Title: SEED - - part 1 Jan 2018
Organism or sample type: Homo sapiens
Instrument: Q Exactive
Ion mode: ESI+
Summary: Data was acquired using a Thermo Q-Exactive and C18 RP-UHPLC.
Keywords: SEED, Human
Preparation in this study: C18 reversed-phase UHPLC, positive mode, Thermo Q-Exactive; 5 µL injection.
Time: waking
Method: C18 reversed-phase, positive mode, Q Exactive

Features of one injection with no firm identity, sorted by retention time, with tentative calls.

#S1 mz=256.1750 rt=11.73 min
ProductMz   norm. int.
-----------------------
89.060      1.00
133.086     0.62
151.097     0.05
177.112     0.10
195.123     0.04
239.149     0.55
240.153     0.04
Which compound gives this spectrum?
Likely pentaethylene glycol, OCCOCCOCCOCCOCCO or a close isomer (C10H22O6, [M+NH4]+). Class: Organooxygen compounds.
Annotated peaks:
  89.060 C4H9O2+
  133.086 C6H13O3+
  151.097 C6H15O4+
  177.112 C8H17O4+ (loss of C2H9NO2)
  195.123 C8H19O5+ (loss of C2H7NO)
  239.149 C10H23O6+ (loss of NH3)
Structure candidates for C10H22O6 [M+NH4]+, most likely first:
  0.46 pentaethylene glycol, OCCOCCOCCOCCOCCO
  0.54 something else

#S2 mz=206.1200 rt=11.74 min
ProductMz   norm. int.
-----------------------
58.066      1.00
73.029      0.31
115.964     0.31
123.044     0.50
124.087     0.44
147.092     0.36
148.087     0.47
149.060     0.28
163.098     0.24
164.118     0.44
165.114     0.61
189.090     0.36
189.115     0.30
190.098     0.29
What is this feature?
Fragments with one fitting formula: 73.029 C3H5O2+, 58.066 C3H8N+.

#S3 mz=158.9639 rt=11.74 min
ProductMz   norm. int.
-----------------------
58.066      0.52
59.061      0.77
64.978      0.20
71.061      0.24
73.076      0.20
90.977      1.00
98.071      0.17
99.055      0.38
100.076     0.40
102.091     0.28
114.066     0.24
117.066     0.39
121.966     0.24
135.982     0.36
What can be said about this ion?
Likely inorganic or metal-containing ion. This scan alone may not settle the call.
